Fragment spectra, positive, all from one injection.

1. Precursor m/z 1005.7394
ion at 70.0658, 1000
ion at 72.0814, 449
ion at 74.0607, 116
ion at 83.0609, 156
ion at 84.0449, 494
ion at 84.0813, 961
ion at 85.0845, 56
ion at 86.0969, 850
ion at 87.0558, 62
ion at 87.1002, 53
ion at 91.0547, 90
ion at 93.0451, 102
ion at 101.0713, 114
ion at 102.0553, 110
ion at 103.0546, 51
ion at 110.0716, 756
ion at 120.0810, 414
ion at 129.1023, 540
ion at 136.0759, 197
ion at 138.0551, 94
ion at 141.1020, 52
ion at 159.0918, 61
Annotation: By mass alone: 110.0716 C5H8N3+, 86.0969 C5H12N+, 84.0813 C5H10N+, 84.0449 C4H6NO+, 70.0658 C4H8N+. Possible markers: 110.0716 (histidine immonium), 84.0813 (lysine or pipecolate immonium), 84.0449 (glutamate or glutamine fragment). Formula: undetermined. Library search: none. Observed at 6.1 min.

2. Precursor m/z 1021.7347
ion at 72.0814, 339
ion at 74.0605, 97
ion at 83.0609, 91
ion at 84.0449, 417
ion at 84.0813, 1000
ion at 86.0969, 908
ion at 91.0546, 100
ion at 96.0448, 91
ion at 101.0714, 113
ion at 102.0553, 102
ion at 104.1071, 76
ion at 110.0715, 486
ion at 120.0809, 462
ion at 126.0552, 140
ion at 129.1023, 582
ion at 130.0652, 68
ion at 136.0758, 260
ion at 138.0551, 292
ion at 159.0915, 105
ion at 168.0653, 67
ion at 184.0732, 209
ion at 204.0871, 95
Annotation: By mass alone: 120.0809 C8H10N+, 110.0715 C5H8N3+, 86.0969 C5H12N+, 84.0813 C5H10N+, 84.0449 C4H6NO+. Possible markers: 120.0809 (phenylalanine immonium), 110.0715 (histidine immonium), 84.0813 (lysine or pipecolate immonium). Formula: undetermined. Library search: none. Observed at 5.9 min.

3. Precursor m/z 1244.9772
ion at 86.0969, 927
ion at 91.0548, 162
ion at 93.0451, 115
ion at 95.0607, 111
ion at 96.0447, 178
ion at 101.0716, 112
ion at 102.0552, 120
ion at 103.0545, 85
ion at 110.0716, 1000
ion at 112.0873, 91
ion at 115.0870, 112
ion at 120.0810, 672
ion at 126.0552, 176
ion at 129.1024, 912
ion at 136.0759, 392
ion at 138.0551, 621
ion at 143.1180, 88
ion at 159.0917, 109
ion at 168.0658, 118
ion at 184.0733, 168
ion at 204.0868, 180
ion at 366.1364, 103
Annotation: By mass alone: 120.0810 C8H10N+, 110.0716 C5H8N3+, 102.0552 C4H8NO2+, 91.0548 C7H7+, 86.0969 C5H12N+. Possible markers: 120.0810 (phenylalanine immonium), 110.0716 (histidine immonium), 91.0548 (benzyl or tropylium). Formula: undetermined. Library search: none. Observed at 6.0 min.

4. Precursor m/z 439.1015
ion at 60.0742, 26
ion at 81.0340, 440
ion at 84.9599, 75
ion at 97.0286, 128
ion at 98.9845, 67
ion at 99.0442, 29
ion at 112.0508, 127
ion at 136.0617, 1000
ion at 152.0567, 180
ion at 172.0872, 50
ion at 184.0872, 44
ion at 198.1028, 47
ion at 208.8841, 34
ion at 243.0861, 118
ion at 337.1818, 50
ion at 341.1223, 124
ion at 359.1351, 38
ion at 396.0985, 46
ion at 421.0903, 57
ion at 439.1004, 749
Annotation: Ion formula probably C17H20N4O8P+. Likely class: Pteridines and derivatives. Confidence 0.60. Observed at 6.3 min.
Candidates, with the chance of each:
  Cc1cc2nc3c(O)nc(=O)nc-3n(CC(O)C(O)C3COP(=O)(O)O3)c2cc1C as [M+H]+ (0.31)
  flavin mononucleotide, Cc1cc2nc3c(O)nc(=O)nc-3n(CC(O)C(O)C(O)COP(=O)(O)O)c2cc1C as [M+H-H2O]+ (0.07)
  other (0.62)

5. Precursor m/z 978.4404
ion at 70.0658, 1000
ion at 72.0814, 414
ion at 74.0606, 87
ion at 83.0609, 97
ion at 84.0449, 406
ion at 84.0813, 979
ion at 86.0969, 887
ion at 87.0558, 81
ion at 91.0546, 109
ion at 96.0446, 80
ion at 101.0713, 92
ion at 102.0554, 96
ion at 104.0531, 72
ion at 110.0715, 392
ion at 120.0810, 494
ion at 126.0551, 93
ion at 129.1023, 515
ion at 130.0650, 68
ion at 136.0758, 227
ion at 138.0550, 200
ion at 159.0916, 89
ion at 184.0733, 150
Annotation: By mass alone: 120.0810 C8H10N+, 86.0969 C5H12N+, 84.0813 C5H10N+, 72.0814 C4H10N+, 70.0658 C4H8N+. Possible markers: 120.0810 (phenylalanine immonium), 84.0813 (lysine or pipecolate immonium), 70.0658 (proline immonium). Formula: undetermined. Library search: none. Observed at 5.9 min.

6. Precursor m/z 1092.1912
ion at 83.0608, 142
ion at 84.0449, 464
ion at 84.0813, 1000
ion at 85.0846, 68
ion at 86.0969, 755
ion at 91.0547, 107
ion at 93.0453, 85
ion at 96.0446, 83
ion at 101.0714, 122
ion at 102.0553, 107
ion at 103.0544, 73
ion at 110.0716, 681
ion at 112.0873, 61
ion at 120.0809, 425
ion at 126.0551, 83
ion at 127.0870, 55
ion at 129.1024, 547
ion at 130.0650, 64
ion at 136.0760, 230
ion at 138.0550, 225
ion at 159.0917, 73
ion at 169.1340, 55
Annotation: By mass alone: 120.0809 C8H10N+, 110.0716 C5H8N3+, 86.0969 C5H12N+, 84.0813 C5H10N+, 84.0449 C4H6NO+. Possible markers: 120.0809 (phenylalanine immonium), 110.0716 (histidine immonium), 84.0813 (lysine or pipecolate immonium). Formula: undetermined. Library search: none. Observed at 6.0 min.

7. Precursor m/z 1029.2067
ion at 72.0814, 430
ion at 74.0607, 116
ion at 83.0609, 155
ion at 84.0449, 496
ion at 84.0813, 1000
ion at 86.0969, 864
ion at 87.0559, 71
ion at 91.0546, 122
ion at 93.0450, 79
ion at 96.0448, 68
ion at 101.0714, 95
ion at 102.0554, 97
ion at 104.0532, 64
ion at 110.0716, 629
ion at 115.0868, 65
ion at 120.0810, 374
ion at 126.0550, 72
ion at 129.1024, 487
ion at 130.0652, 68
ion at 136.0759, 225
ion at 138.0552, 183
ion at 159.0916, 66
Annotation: By mass alone: 110.0716 C5H8N3+, 86.0969 C5H12N+, 84.0813 C5H10N+, 84.0449 C4H6NO+, 72.0814 C4H10N+. Possible markers: 110.0716 (histidine immonium), 84.0813 (lysine or pipecolate immonium), 84.0449 (glutamate or glutamine fragment). Formula: undetermined. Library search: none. Observed at 6.0 min.

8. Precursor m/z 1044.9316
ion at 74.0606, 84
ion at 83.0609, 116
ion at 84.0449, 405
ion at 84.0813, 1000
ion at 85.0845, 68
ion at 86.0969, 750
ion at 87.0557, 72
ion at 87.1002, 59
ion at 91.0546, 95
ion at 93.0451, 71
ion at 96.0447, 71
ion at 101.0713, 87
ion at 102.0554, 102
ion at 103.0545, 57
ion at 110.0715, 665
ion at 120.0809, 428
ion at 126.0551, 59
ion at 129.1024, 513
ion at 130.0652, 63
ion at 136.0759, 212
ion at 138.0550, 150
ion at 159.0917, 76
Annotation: By mass alone: 120.0809 C8H10N+, 110.0715 C5H8N3+, 86.0969 C5H12N+, 84.0813 C5H10N+, 84.0449 C4H6NO+. Possible markers: 120.0809 (phenylalanine immonium), 110.0715 (histidine immonium), 84.0813 (lysine or pipecolate immonium). Formula: undetermined. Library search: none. Observed at 6.1 min.

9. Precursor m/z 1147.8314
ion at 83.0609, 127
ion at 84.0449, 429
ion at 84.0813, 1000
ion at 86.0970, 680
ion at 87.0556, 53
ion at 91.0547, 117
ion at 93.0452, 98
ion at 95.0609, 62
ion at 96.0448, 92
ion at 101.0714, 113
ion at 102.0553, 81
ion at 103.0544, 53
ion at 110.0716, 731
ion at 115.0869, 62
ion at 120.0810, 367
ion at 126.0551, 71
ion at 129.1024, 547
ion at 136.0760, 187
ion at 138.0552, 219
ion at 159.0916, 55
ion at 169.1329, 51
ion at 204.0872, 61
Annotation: By mass alone: 120.0810 C8H10N+, 86.0970 C5H12N+, 84.0813 C5H10N+, 84.0449 C4H6NO+, 83.0609 C4H7N2+. Possible markers: 120.0810 (phenylalanine immonium), 84.0813 (lysine or pipecolate immonium), 84.0449 (glutamate or glutamine fragment). Formula: undetermined. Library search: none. Observed at 6.0 min.

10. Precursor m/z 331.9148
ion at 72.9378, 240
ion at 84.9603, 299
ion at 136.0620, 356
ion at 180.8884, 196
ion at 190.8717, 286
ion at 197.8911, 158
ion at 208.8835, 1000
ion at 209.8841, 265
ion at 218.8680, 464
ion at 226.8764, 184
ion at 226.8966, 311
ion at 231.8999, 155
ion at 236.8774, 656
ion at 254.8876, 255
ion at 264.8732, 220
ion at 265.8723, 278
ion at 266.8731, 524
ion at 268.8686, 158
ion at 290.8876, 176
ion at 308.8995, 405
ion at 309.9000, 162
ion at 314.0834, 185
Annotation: Likely inorganic or metal-containing ion. Confidence 0.80. Observed at 6.8 min.

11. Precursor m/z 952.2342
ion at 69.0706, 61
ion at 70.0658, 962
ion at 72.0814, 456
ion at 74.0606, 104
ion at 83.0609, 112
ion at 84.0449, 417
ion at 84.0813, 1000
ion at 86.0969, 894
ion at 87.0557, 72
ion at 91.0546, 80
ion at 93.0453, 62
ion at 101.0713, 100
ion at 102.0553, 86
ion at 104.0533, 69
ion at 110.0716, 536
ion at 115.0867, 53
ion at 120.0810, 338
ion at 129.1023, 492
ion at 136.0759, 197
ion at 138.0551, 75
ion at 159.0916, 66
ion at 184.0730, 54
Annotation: By mass alone: 110.0716 C5H8N3+, 86.0969 C5H12N+, 84.0813 C5H10N+, 72.0814 C4H10N+, 70.0658 C4H8N+. Possible markers: 110.0716 (histidine immonium), 84.0813 (lysine or pipecolate immonium), 70.0658 (proline immonium). Formula: undetermined. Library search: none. Observed at 6.0 min.

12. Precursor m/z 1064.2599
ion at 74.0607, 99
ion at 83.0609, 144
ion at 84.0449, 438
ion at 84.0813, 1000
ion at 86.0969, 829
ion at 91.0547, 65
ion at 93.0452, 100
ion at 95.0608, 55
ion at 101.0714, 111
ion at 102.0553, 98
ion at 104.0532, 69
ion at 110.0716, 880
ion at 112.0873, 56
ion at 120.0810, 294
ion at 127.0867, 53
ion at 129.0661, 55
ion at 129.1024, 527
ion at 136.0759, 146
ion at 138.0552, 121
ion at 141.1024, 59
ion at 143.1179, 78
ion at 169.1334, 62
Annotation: By mass alone: 120.0810 C8H10N+, 86.0969 C5H12N+, 84.0813 C5H10N+, 84.0449 C4H6NO+, 83.0609 C4H7N2+. Possible markers: 120.0810 (phenylalanine immonium), 84.0813 (lysine or pipecolate immonium), 84.0449 (glutamate or glutamine fragment). Formula: undetermined. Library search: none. Observed at 6.0 min.

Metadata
Organism: Mus musculus
Acquired on: Q Exactive
Extract: aqueous only, no organic extraction
Material: heart slices
Latitude and longitude as deposited: 35.19 N, 97.44 W
Method: C8 column, positive mode, Q Exactive
Study: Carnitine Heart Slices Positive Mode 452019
